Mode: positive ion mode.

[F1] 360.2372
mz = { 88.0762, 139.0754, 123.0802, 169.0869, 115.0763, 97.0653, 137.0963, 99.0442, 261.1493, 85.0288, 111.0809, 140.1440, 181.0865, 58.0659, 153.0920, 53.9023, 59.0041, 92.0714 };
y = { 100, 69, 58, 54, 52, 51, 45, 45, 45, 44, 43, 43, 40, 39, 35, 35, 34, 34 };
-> Best ion formula, uncertain: C18H34NO6+. Estimated probability 0.83. tR 598 s. CE 30.
Assigned peaks: 58.0659 C3H8N+ | 85.0288 C4H5O2+ | 88.0762 C4H10NO+ | 92.0714 C3H10NO2+ | 97.0653 C6H9O+ | 99.0442 C5H7O2+ | 111.0809 C7H11O+ | 115.0763 C6H11O2+ | 123.0802 C8H11O+ | 137.0963 C9H13O+ | 139.0754 C8H11O2+ | 140.1440 C9H18N+ | 153.0920 C9H13O2+ | 169.0869 C9H13O3+ (loss of C9H21NO3) | 181.0865 C10H13O3+ (loss of C8H21NO3) | 261.1493 C16H21O3+ (loss of C2H13NO3)

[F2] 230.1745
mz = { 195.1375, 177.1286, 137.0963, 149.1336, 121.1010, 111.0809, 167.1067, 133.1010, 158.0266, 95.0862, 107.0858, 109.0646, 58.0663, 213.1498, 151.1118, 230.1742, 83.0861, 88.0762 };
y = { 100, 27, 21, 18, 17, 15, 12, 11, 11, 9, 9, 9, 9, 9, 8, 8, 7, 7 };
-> Likely formula C12H20O3 ([M+NH4]+, ion C12H24NO3+). Likely class: Lactones. Estimated probability 0.92. tR 597 s. CE 30.
Assigned peaks: 83.0861 C6H11+ (loss of C6H13NO3) | 95.0862 C7H11+ (loss of C5H13NO3) | 107.0858 C8H11+ (loss of C4H13NO3) | 109.0646 C7H9O+ (loss of C5H15NO2) | 111.0809 C7H11O+ (loss of C5H13NO2) | 121.1010 C9H13+ (loss of C3H11NO3) | 133.1010 C10H13+ (loss of C2H11NO3) | 137.0963 C9H13O+ (loss of C3H11NO2) | 149.1336 C11H17+ (loss of CH7NO3) | 151.1118 C10H15O+ (loss of C2H9NO2) | 167.1067 C10H15O2+ (loss of C2H9NO) | 177.1286 C12H17O+ (loss of 2 H2O + NH3) | 213.1498 C12H21O3+ (loss of NH3) | 230.1742 C12H24NO3+ precursor

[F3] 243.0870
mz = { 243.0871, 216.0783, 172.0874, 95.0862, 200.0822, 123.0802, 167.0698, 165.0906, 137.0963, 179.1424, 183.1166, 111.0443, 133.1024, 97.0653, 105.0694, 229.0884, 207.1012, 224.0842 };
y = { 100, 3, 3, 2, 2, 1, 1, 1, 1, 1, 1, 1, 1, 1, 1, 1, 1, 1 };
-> lumichrome, Cc1cc2nc3[nH]c(=O)[nH]c(=O)c3nc2cc1C or a close isomer (C12H10N4O2, [M+H]+). tR 597 s. CE 30.

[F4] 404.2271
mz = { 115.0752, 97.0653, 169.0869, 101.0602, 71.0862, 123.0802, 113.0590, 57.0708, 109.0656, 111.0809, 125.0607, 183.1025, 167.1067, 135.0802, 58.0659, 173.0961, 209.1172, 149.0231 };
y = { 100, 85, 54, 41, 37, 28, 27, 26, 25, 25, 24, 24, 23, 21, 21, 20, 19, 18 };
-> Ranked ion formulas (unconfirmed): C19H34NO8+, score 0.72. Under C19H34NO8+: main product ions: 209.1172 C12H17O3+, 183.1025 C10H15O3+, 173.0961 C12H13O+, 169.0869 C9H13O3+, 167.1067 C10H15O2+, 149.0231 C8H5O3+, 135.0802 C9H11O+, 125.0607 C7H9O2+, 123.0802 C8H11O+, 115.0752 C6H11O2+, 111.0809 C7H11O+, 109.0656 C7H9O+, 101.0602 C5H9O2+, 97.0653 C6H9O+, 71.0862 C5H11+, 57.0708 C4H9+. tR 599 s. CE 30.

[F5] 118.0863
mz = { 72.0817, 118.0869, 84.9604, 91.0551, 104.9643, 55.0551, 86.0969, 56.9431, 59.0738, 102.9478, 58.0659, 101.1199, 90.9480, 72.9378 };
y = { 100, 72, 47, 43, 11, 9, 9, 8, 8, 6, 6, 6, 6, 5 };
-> Composition C5H12NO2+; not identified further. tR 603 s. CE 30.

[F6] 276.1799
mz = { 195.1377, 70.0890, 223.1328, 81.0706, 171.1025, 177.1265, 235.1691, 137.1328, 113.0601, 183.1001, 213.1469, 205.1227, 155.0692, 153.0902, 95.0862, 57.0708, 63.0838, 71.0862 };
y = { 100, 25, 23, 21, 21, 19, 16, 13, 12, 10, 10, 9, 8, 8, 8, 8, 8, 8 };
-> Best ion formula, uncertain: C13H26NO5+. Estimated probability 0.79. tR 601 s. CE 30.
Assigned peaks: 57.0708 C4H9+ | 71.0862 C5H11+ | 81.0706 C6H9+ (loss of C7H17NO5) | 95.0862 C7H11+ (loss of C6H15NO5) | 113.0601 C6H9O2+ (loss of C7H17NO3) | 137.1328 C10H17+ (loss of C3H9NO5) | 171.1025 C9H15O3+ (loss of C4H11NO2) | 195.1377 C12H19O2+ (loss of CH7NO3) | 205.1227 C13H17O2+ (loss of H9NO3) | 223.1328 C13H19O3+ (loss of 2 H2O + NH3)

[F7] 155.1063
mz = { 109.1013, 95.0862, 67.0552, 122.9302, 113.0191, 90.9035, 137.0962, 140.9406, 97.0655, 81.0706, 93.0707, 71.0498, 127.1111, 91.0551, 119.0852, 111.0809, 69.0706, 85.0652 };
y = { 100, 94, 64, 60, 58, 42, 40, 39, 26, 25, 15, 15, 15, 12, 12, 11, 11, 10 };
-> Likely formula C9H14O2 ([M+H]+, ion C9H15O2+). Estimated probability 0.88. tR 609 s. CE 30.
Assigned peaks: 67.0552 C5H7+ (loss of C4H8O2) | 69.0706 C5H9+ (loss of C4H6O2) | 71.0498 C4H7O+ (loss of C5H8O) | 81.0706 C6H9+ (loss of C3H6O2) | 85.0652 C5H9O+ (loss of C4H6O) | 91.0551 C7H7+ (loss of C2H8O2) | 93.0707 C7H9+ (loss of C2H6O2) | 95.0862 C7H11+ (loss of C2H4O2) | 97.0655 C6H9O+ (loss of C3H6O) | 109.1013 C8H13+ (loss of CH2O2) | 111.0809 C7H11O+ (loss of C2H4O) | 119.0852 C9H11+ (loss of 2 H2O) | 137.0962 C9H13O+ (loss of H2O)

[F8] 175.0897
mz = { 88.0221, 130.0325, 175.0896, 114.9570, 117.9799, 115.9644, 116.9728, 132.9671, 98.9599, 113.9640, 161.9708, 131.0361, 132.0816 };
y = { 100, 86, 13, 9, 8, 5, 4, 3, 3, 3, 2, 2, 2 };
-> Likely formula C7H14N2OS ([M+H]+, ion C7H15N2OS+). Estimated probability 0.89. tR 601 s. CE 30.
Chance of each structure for C7H14N2OS [M+H]+: N,N-dimethylmorpholine-4-carbothioamide, CN(C)C(=S)N1CCOCC1, p=0.37 | not listed, p=0.63
Assigned peaks: 88.0221 C3H6NS+ (loss of C4H9NO) | 130.0325 C5H8NOS+ (loss of C2H7N) | 175.0896 C7H15N2OS+ precursor

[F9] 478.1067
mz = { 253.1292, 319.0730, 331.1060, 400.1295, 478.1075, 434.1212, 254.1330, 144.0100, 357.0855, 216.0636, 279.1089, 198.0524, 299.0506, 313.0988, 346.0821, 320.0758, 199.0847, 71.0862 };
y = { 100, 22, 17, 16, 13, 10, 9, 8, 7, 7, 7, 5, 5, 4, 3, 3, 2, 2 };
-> Tentatively benzylpenicilloyl-cysteine, CC1(C)SC(C(NC(=O)Cc2ccccc2)C(=O)NC(CS)C(=O)O)NC1C(=O)O or a related isomer (C19H25N3O6S2, [M+Na]+). Estimated probability 0.51. tR 607 s. CE 30.
Chance of each structure for C19H25N3O6S2 [M+Na]+: benzylpenicilloyl-cysteine, CC1(C)SC(C(NC(=O)Cc2ccccc2)C(=O)NC(CS)C(=O)O)NC1C(=O)O, p=0.18 | not listed, p=0.82
Assigned peaks: 144.0100 C3H7NNaO2S+ | 313.0988 C15H18N2NaO2S+ (loss of C4H7NO4S) | 319.0730 C13H16N2NaO4S+ (loss of C6H9NO2S) | 478.1075 C19H25N3NaO6S2+ precursor

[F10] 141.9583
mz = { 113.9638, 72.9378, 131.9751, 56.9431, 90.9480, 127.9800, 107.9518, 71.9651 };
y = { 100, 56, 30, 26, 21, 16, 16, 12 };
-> Likely inorganic or metal-containing ion. Estimated probability 0.80. tR 606 s. CE 30.

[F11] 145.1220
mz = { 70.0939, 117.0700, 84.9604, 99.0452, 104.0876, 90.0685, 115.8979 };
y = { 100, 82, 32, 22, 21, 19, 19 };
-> Likely formula C8H16O2 ([M+H]+, ion C8H17O2+). Some main peaks are unassigned, so the spectrum may be mixed. tR 612 s. CE 30.

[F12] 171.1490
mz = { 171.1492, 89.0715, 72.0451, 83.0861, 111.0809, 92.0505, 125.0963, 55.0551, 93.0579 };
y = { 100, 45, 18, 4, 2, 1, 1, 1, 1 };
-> Tentatively 3-Cyclohexyl-1,1-dimethylurea, CN(C)C(=O)NC1CCCCC1 (C9H18N2O, [M+H]+). Estimated probability 0.66. tR 600 s. CE 30.
Chance of each structure for C9H18N2O [M+H]+: 3-Cyclohexyl-1,1-dimethylurea, CN(C)C(=O)NC1CCCCC1, p=0.66 | not listed, p=0.34
Assigned peaks: 72.0451 C3H6NO+ (loss of C6H13N) | 83.0861 C6H11+ (loss of C3H8N2O) | 89.0715 C3H9N2O+ (loss of C6H10) | 171.1492 C9H19N2O+ precursor

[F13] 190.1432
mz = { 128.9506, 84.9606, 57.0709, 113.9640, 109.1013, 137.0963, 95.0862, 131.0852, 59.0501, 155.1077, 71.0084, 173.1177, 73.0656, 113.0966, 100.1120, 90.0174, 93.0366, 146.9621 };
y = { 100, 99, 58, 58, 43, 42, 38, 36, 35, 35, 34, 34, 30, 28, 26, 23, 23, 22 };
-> Composition C9H20NO3+; not identified further. Some main peaks are unassigned, so the spectrum may be mixed. tR 607 s. CE 30.

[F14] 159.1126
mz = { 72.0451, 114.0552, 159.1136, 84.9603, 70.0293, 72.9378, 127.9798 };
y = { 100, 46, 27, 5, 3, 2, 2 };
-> Tentatively N,N-dimethylmorpholine-4-carboxamide, CN(C)C(=O)N1CCOCC1 (C7H14N2O2, [M+H]+). Estimated probability 0.55. tR 601 s. CE 30.
Chance of each structure for C7H14N2O2 [M+H]+: N,N-dimethylmorpholine-4-carboxamide, CN(C)C(=O)N1CCOCC1, p=0.55 | not listed, p=0.45
Assigned peaks: 72.0451 C3H6NO+ (loss of C4H9NO) | 114.0552 C5H8NO2+ (loss of C2H7N) | 159.1136 C7H15N2O2+ precursor

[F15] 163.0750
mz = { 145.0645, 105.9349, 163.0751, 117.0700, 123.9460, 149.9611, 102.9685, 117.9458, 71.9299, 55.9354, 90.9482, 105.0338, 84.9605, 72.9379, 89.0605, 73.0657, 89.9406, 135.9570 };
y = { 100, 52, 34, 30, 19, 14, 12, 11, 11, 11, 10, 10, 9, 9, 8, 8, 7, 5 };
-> Likely formula C10H10O2 ([M+H]+, ion C10H11O2+). tR 609 s. CE 30.

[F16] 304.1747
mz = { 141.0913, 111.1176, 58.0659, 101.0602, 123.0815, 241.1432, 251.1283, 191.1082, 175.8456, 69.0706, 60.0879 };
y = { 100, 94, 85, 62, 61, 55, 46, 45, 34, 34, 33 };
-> Best ion formula, uncertain: C14H26NO6+. Estimated probability 0.88. tR 604 s. CE 30.
Assigned peaks: 58.0659 C3H8N+ | 69.0706 C5H9+ | 101.0602 C5H9O2+ | 111.1176 C8H15+ (loss of C6H11NO6) | 123.0815 C8H11O+ (loss of C6H15NO5) | 141.0913 C8H13O2+ (loss of C6H13NO4) | 191.1082 C12H15O2+ (loss of C2H11NO4) | 241.1432 C13H21O4+ (loss of CH5NO2) | 251.1283 C14H19O4+ (loss of 2 H2O + NH3)

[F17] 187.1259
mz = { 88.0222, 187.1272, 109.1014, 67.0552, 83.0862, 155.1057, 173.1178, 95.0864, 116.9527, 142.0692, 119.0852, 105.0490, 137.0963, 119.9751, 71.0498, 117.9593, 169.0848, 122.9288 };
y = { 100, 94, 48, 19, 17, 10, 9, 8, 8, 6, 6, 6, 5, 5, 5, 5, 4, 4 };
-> Tentatively 3-cyclohexyl-1,1-dimethylthiourea, CN(C)C(=S)NC1CCCCC1 (C9H18N2S, [M+H]+). Estimated probability 0.58. tR 611 s. CE 30.
Chance of each structure for C9H18N2S [M+H]+: 3-cyclohexyl-1,1-dimethylthiourea, CN(C)C(=S)NC1CCCCC1, p=0.58 | not listed, p=0.42
Assigned peaks: 67.0552 C5H7+ (loss of C4H12N2S) | 83.0862 C6H11+ (loss of C3H8N2S) | 88.0222 C3H6NS+ (loss of C6H13N) | 95.0864 C7H11+ (loss of C2H8N2S) | 105.0490 C3H9N2S+ (loss of C6H10) | 109.1014 C8H13+ (loss of CH6N2S) | 142.0692 C7H12NS+ (loss of C2H7N) | 187.1272 C9H19N2S+ precursor

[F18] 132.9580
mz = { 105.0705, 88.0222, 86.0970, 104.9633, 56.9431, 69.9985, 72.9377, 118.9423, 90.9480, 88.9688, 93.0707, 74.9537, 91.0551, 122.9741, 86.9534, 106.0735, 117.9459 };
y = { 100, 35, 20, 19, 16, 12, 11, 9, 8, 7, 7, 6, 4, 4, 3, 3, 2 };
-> Neutral losses: CO to 104.9633, C2H4O2 to 72.9377. tR 608 s. CE 30.

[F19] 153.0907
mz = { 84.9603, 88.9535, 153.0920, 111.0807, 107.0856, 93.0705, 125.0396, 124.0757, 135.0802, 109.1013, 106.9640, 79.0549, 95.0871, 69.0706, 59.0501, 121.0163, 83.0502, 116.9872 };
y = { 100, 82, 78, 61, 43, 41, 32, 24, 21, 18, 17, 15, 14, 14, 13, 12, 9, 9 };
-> Composition C9H13O2+; not identified further. Possibly formed in the source. tR 598 s. CE 30.

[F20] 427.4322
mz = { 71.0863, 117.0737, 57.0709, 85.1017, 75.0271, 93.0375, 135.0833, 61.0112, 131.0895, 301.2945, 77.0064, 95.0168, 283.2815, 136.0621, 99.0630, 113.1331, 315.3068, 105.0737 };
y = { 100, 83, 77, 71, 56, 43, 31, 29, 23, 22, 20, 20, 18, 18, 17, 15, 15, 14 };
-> By mass alone: 136.0621 C5H6N5+, 113.1331 C8H17+, 85.1017 C6H13+, 71.0863 C5H11+. Often a marker: 136.0621 (protonated adenine); isomers are possible. tR 598 s. CE 30.

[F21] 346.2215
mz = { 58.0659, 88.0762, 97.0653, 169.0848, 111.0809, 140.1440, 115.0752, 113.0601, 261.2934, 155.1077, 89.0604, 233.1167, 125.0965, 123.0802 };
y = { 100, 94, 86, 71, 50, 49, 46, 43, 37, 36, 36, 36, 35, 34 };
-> Best ion formula, uncertain: C17H32NO6+. Estimated probability 0.71. tR 597 s. CE 30.
Assigned peaks: 58.0659 C3H8N+ | 88.0762 C4H10NO+ | 89.0604 C4H9O2+ | 97.0653 C6H9O+ | 111.0809 C7H11O+ | 113.0601 C6H9O2+ | 115.0752 C6H11O2+ | 123.0802 C8H11O+ | 125.0965 C8H13O+ | 140.1440 C9H18N+ | 155.1077 C9H15O2+ (loss of C8H17NO4)

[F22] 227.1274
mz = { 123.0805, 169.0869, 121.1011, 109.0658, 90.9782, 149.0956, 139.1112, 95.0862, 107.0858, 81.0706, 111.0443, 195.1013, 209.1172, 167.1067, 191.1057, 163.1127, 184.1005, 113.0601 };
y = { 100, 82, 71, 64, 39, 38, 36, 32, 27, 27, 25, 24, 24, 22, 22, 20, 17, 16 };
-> Likely formula C12H18O4 ([M+H]+, ion C12H19O4+). Estimated probability 0.82. tR 607 s. CE 30.
Assigned peaks: 81.0706 C6H9+ (loss of C6H10O4) | 95.0862 C7H11+ (loss of C5H8O4) | 107.0858 C8H11+ (loss of C4H8O4) | 109.0658 C7H9O+ (loss of C5H10O3) | 111.0443 C6H7O2+ (loss of C6H12O2) | 113.0601 C6H9O2+ (loss of C6H10O2) | 121.1011 C9H13+ (loss of C3H6O4) | 123.0805 C8H11O+ (loss of C4H8O3) | 149.0956 C10H13O+ (loss of C2H6O3) | 163.1127 C11H15O+ (loss of CH2O2 + H2O) | 167.1067 C10H15O2+ (loss of C2H4O2) | 169.0869 C9H13O3+ (loss of C3H6O) | 195.1013 C11H15O3+ (loss of CH4O) | 209.1172 C12H17O3+ (loss of H2O)

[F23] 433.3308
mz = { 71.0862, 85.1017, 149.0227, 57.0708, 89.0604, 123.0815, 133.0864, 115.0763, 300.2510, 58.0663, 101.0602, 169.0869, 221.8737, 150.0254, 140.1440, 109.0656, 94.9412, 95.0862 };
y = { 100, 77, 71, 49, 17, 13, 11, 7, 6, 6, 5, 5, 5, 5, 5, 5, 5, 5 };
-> Likely formula C27H44O4 ([M+H]+, ion C27H45O4+). Estimated probability 0.89. tR 602 s. CE 30.
Chance of each structure for C27H44O4 [M+H]+: CC(C)CCCCCCCOC(=O)c1ccccc1C(=O)OCCCCCCC(C)C, p=0.14 | 2-O-decyl 1-O-nonyl benzene-1,2-dicarboxylate, CCCCCCCCCCOC(=O)c1ccccc1C(=O)OCCCCCCCCC, p=0.09 | not listed, p=0.77
Assigned peaks: 57.0708 C4H9+ | 71.0862 C5H11+ | 85.1017 C6H13+ | 95.0862 C7H11+ | 101.0602 C5H9O2+ | 109.0656 C7H9O+ | 115.0763 C6H11O2+ | 123.0815 C8H11O+ | 169.0869 C9H13O3+

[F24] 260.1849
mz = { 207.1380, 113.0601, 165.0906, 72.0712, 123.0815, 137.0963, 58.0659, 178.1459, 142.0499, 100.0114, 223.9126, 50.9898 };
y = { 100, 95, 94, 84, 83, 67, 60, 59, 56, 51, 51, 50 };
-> Best ion formula, uncertain: C13H26NO4+. Estimated probability 0.84. tR 598 s. CE 30.
Assigned peaks: 58.0659 C3H8N+ | 113.0601 C6H9O2+ (loss of C7H17NO2) | 123.0815 C8H11O+ (loss of C5H15NO3) | 137.0963 C9H13O+ (loss of C4H13NO3) | 142.0499 C6H8NO3+ (loss of C7H18O) | 165.0906 C10H13O2+ (loss of C3H13NO2) | 207.1380 C13H19O2+ (loss of 2 H2O + NH3)

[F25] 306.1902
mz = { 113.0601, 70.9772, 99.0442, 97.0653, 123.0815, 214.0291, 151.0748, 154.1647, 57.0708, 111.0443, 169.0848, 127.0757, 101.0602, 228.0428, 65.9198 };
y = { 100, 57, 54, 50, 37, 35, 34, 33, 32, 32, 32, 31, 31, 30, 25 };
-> Best ion formula, uncertain: C14H28NO6+. Estimated probability 0.71. tR 597 s. CE 30.
Chance of each structure for C14H24O6 [M+NH4]+: C=C(CC(CC1COC(C)(C)O1)OCOC)C(=O)OC, p=0.10 | not listed, p=0.90
Assigned peaks: 57.0708 C4H9+ | 97.0653 C6H9O+ | 99.0442 C5H7O2+ | 101.0602 C5H9O2+ | 111.0443 C6H7O2+ (loss of C8H21NO4) | 113.0601 C6H9O2+ (loss of C8H19NO4) | 123.0815 C8H11O+ (loss of C6H17NO5) | 127.0757 C7H11O2+ (loss of C7H17NO4) | 151.0748 C9H11O2+ (loss of C5H17NO4)

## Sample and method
Organism or sample type: Homo sapiens
Acquired on: Agilent 6545 QTOF
Preparation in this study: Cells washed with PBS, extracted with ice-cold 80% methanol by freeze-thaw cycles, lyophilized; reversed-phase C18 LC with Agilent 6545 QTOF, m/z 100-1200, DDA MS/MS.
Sample metadata: strain: MDA-MB-231; extract: 80% methanol; genotype: control (empty vector); material: breast cancer cells; chromatography: Reversed phase; Agilent InfityLab Poroshell 120 SB-C18 (100 x 2.1mm, 2.7um)
Dataset: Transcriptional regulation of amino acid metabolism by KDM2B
